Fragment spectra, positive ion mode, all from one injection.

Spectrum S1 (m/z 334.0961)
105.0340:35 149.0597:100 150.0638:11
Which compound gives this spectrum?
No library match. No confident formula. Eluted at 316 s.

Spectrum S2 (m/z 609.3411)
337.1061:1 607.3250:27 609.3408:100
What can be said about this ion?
The ion is C34H50NaO8+. Another ion of the same compound would help confirm this. Eluted at 450 s.

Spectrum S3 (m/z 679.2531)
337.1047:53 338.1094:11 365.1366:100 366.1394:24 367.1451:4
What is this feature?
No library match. Candidate ion formulas, none certain: C40H39O10+ (score 0.13, explains 100%). Eluted at 428 s.

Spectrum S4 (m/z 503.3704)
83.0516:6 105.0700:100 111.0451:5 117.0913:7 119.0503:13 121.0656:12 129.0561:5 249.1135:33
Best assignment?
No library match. Candidate ion formulas, none certain: C26H51N2O7+ (score 0.21, explains 77%). Eluted at 460 s.

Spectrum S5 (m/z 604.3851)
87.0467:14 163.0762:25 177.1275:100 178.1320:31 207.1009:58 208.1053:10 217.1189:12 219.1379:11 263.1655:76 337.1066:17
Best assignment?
[M+NH4]+ of C34H50O8, probably Cc1cc(CCC(=O)OCCOCCOCCOC(=O)CCc2cc(C)c(O)c(C(C)(C)C)c2)cc(C(C)(C)C)c1O. Confidence 0.84. Eluted at 449 s.
Peaks: 163.0762 = C10H11O2+; 177.1275 = C12H17O+ from *Cc1cc(C)c(O)c(C(C)(C)C)c1; 207.1009 = C12H15O3+; 219.1379 = C14H19O2+ from *C(=O)CCc1cc(C)c(O)c(C(C)(C)C)c1; 263.1655 = C16H23O3+ from *CCOC(=O)CCc1cc(C)c(O)c(C(C)(C)C)c1
Structure candidates for C34H50O8 [M+NH4]+, most likely first: Cc1cc(CCC(=O)OCCOCCOCCOC(=O)CCc2cc(C)c(O)c(C(C)(C)C)c2)cc(C(C)(C)C)c1O, p=84%; not listed, p=16%

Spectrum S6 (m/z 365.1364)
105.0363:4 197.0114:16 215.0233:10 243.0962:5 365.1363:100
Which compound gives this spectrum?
Best ion formula, uncertain: C20H22NaO5+. This scan alone may not settle the call. Eluted at 455 s.

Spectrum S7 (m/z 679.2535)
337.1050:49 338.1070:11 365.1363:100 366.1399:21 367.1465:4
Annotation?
Likely formula C19H20O5 ([2M+Na]+, ion C38H40NaO10+). Another ion of the same compound would help confirm this. Confidence 0.72. Eluted at 394 s.

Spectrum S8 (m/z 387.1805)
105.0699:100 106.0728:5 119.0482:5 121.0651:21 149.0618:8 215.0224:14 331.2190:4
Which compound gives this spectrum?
[M+H]+ of C22H26O6; best candidate, uncertain: Cc1ccc(C2OC3COC(c4ccc(C)cc4)OC3C(C(O)CO)O2)cc1. Confidence 0.64. Eluted at 318 s.
Peaks: 105.0699 = C8H9+; 119.0482 = C8H7O+; 121.0651 = C8H9O+; 149.0618 = C9H9O2+
Structure candidates for C22H26O6 [M+H]+, most likely first: Cc1ccc(C2OC3COC(c4ccc(C)cc4)OC3C(C(O)CO)O2)cc1, p=64%; Cc1ccccc1C1OC2COC(c3ccccc3C)OC2C(C(O)CO)O1, p=3%; not listed, p=33%

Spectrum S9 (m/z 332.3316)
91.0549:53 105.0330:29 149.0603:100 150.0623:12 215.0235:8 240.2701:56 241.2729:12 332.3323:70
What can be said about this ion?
The ion is C23H42N+. Eluted at 443 s.

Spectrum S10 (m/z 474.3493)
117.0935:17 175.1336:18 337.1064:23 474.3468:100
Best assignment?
Best ion formula, uncertain: C24H50NaO7+. What was isolated is the M+1 isotope of that ion. Eluted at 443 s.

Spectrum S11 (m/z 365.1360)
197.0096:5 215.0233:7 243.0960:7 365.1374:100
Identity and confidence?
Best ion formula, uncertain: C20H22NaO5+. This scan alone may not settle the call. Eluted at 487 s.

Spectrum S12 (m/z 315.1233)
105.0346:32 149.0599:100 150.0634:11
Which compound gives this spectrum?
[M+H]+ of C18H18O5; probably Diethylene glycol dibenzoate, O=C(OCCOCCOC(=O)c1ccccc1)c1ccccc1 or a near isomer. Confidence 0.89. Eluted at 507 s.
Peaks: 105.0346 = C7H5O+; 149.0599 = C9H9O2+
Structure candidates for C18H18O5 [M+H]+, most likely first: Diethylene glycol dibenzoate, O=C(OCCOCCOC(=O)c1ccccc1)c1ccccc1, p=42%; not listed, p=58%

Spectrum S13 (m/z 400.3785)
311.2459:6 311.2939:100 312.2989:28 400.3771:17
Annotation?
Best ion formula, uncertain: C24H50NO3+. This scan alone may not settle the call. Confidence 0.88. Eluted at 497 s.
Peaks: 311.2939 = C20H39O2+ loss of C4H11NO; 400.3771 = C24H50NO3+ (precursor)
Structure candidates for C24H50NO3 [M]+, most likely first: 2-hydroxyethyl-dimethyl-(2-octadecanoyloxyethyl)azanium, CCCCCCCCCCCCCCCCCC(=O)OCC[N+](C)(C)CCO, p=34%; not listed, p=66%

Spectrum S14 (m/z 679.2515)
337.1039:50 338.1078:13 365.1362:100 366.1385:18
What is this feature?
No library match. Candidate ion formulas, none certain: C40H39O10+ (score 0.12, explains 96%). Eluted at 329 s.

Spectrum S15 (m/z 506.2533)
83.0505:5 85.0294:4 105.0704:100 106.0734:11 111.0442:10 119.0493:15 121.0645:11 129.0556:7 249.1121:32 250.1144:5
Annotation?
Tentatively Cc1ccc(C2OCC(C3OC(c4ccc(C)cc4)OC4COC(c5ccc(C)cc5)OC43)O2)cc1 or a related isomer (C30H32O6, [M+NH4]+). Confidence 0.51. Eluted at 462 s.
Peaks: 83.0505 = C5H7O+; 85.0294 = C4H5O2+; 105.0704 = C8H9+; 111.0442 = C6H7O2+; 119.0493 = C8H7O+; 121.0645 = C8H9O+; 129.0556 = C6H9O3+; 249.1121 = C14H17O4+
Structure candidates for C30H32O6 [M+NH4]+, most likely first: Cc1ccc(C2OCC(C3OC(c4ccc(C)cc4)OC4COC(c5ccc(C)cc5)OC43)O2)cc1, p=19%; not listed, p=81%

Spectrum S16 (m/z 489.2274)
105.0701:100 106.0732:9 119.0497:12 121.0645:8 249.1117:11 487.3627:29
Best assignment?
Best ion formula, uncertain: C30H33O6+. Another ion of the same compound would help confirm this. Confidence 0.81. Eluted at 461 s.
Peaks: 105.0701 = C8H9+; 119.0497 = C8H7O+; 121.0645 = C8H9O+; 249.1117 = C14H17O4+

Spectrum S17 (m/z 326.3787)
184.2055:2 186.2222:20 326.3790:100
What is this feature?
Tentatively Didecyl-dimethylammonium, CCCCCCCCCC[N+](C)(C)CCCCCCCCCC or a related isomer (C22H48N, [M]+). This scan alone may not settle the call. Confidence 0.59. Eluted at 471 s.
Peaks: 184.2055 = C12H26N+; 186.2222 = C12H28N+; 326.3790 = C22H48N+ (precursor)
Structure candidates for C22H48N [M]+, most likely first: Didecyl-dimethylammonium, CCCCCCCCCC[N+](C)(C)CCCCCCCCCC, p=59%; not listed, p=41%

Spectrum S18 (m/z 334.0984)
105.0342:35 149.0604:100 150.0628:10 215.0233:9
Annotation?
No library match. No confident formula. Eluted at 438 s.

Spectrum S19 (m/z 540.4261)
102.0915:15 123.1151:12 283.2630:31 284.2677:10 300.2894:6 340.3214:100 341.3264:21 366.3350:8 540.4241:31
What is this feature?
Likely formula C31H57NO6 ([M+H]+, ion C31H58NO6+). Class: Fatty Acyls. Confidence 0.81. Eluted at 467 s.
Peaks: 102.0915 = C5H12NO+; 283.2630 = C18H35O2+; 300.2894 = C18H38NO2+; 340.3214 = C21H42NO2+; 366.3350 = C23H44NO2+; 540.4241 = C31H58NO6+ (precursor)
Structure candidates for C31H57NO6 [M+H]+, most likely first: CCCCCCCCCCCCCCCC(=O)OCCN1C(C)(C)CC(OC(=O)CCC(=O)O)CC1(C)C (in silico), p=23%; not listed, p=77%

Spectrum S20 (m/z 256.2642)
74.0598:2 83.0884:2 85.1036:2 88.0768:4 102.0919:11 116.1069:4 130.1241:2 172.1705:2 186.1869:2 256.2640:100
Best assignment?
[M+H]+ of C16H33NO; probably Palmitamide, CCCCCCCCCCCCCCCC(N)=O or a near isomer. Confidence 0.74. Eluted at 468 s.
Peaks: 74.0598 = C3H8NO+; 88.0768 = C4H10NO+; 102.0919 = C5H12NO+; 116.1069 = C6H14NO+; 130.1241 = C7H16NO+; 172.1705 = C10H22NO+ loss of C6H12; 186.1869 = C11H24NO+ loss of C5H10; 256.2640 = C16H34NO+ (precursor)
Structure candidates for C16H33NO [M+H]+, most likely first: Palmitamide, CCCCCCCCCCCCCCCC(N)=O, p=74%; not listed, p=26%

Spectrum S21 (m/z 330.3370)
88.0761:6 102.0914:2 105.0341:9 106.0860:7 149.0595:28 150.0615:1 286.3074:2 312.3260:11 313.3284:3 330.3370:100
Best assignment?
The ion is C20H44NO2+. Eluted at 407 s.

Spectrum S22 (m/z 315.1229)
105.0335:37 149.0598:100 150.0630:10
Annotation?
[M+H]+ of C18H18O5; best candidate, uncertain: Diethylene glycol dibenzoate, O=C(OCCOCCOC(=O)c1ccccc1)c1ccccc1. Confidence 0.56. Eluted at 324 s.
Peaks: 105.0335 = C7H5O+; 149.0598 = C9H9O2+
Structure candidates for C18H18O5 [M+H]+, most likely first: Diethylene glycol dibenzoate, O=C(OCCOCCOC(=O)c1ccccc1)c1ccccc1, p=56%; not listed, p=44%

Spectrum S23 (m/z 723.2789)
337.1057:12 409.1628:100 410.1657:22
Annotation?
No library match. Candidate ion formulas, none certain: C42H43O11+ (score 0.19, explains 100%). Eluted at 323 s.

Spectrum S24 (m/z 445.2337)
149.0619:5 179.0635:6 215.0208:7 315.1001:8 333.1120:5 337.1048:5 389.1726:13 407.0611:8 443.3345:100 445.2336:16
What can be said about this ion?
Best ion formula, uncertain: C20H39NaO7P+. Much of the strong signal is not assigned to this ion. Eluted at 450 s.

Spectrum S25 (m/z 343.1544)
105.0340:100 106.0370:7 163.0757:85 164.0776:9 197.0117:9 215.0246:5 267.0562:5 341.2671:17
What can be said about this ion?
[M+H]+ of C20H22O5; best candidate, uncertain: Di(propylene glycol) dibenzoate, CC(COCC(C)OC(=O)c1ccccc1)OC(=O)c1ccccc1. Confidence 0.60. Eluted at 446 s.
Peaks: 105.0340 = C7H5O+; 163.0757 = C10H11O2+
Structure candidates for C20H22O5 [M+H]+, most likely first: Di(propylene glycol) dibenzoate, CC(COCC(C)OC(=O)c1ccccc1)OC(=O)c1ccccc1, p=60%; 2-(2-benzoyloxypropoxy)propyl benzoate, CC(COC(=O)c1ccccc1)OCC(C)OC(=O)c1ccccc1, p=11%; 3-(3-benzoyloxypropoxy)propyl benzoate, O=C(OCCCOCCCOC(=O)c1ccccc1)c1ccccc1, p=10%; 2-(1-benzoyloxypropan-2-yloxy)propyl benzoate, CC(COC(=O)c1ccccc1)OC(C)COC(=O)c1ccccc1, p=9%; not listed, p=10%

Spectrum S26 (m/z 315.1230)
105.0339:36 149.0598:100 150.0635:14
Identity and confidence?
[M+H]+ of C18H18O5; probably Diethylene glycol dibenzoate, O=C(OCCOCCOC(=O)c1ccccc1)c1ccccc1 or a near isomer. Confidence 0.89. Eluted at 506 s.
Peaks: 105.0339 = C7H5O+; 149.0598 = C9H9O2+
Structure candidates for C18H18O5 [M+H]+, most likely first: Diethylene glycol dibenzoate, O=C(OCCOCCOC(=O)c1ccccc1)c1ccccc1, p=42%; not listed, p=58%

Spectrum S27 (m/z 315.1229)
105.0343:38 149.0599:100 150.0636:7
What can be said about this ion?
[M+H]+ of C18H18O5; probably Diethylene glycol dibenzoate, O=C(OCCOCCOC(=O)c1ccccc1)c1ccccc1 or a near isomer. Confidence 0.89. Eluted at 458 s.
Peaks: 105.0343 = C7H5O+; 149.0599 = C9H9O2+
Structure candidates for C18H18O5 [M+H]+, most likely first: Diethylene glycol dibenzoate, O=C(OCCOCCOC(=O)c1ccccc1)c1ccccc1, p=42%; not listed, p=58%

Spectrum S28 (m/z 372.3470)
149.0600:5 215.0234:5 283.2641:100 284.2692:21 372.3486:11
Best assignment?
Tentatively 2-hexadecanoyloxyethyl-(2-hydroxyethyl)-dimethylazanium, CCCCCCCCCCCCCCCC(=O)OCC[N+](C)(C)CCO or a related isomer (C22H46NO3, [M]+). Confidence 0.62. Eluted at 440 s.
Peaks: 283.2641 = C18H35O2+ loss of C4H11NO; 372.3486 = C22H46NO3+ (precursor)
Structure candidates for C22H46NO3 [M]+, most likely first: 2-hexadecanoyloxyethyl-(2-hydroxyethyl)-dimethylazanium, CCCCCCCCCCCCCCCC(=O)OCC[N+](C)(C)CCO, p=62%; not listed, p=38%

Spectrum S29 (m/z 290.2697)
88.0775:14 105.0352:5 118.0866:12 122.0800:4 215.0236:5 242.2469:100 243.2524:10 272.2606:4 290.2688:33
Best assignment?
Likely formula C16H35NO3 ([M+H]+, ion C16H36NO3+). Confidence 0.81. Eluted at 325 s.
Peaks: 88.0775 = C4H10NO+; 118.0866 = C5H12NO2+; 122.0800 = C4H12NO3+; 242.2469 = C15H32NO+ loss of CH4O2; 272.2606 = C16H34NO2+ loss of H2O; 290.2688 = C16H36NO3+ (precursor)
Structure candidates for C16H35NO3 [M+H]+, most likely first: N,N-bis(2-hydroxyethyl)dodecan-1-amine oxide, CCCCCCCCCCCC[N+]([O-])(CCO)CCO, p=46%; not listed, p=54%

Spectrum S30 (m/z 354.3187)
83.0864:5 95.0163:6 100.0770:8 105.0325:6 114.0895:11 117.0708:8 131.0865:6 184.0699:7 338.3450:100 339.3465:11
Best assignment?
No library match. No confident formula. Fragments with one fitting formula: 83.0864 C6H11+. Eluted at 470 s.

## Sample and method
MS platform: maXis
Sample: method: C18 RP-UPLC maXis Impact positive mode; run type: blank
Tags: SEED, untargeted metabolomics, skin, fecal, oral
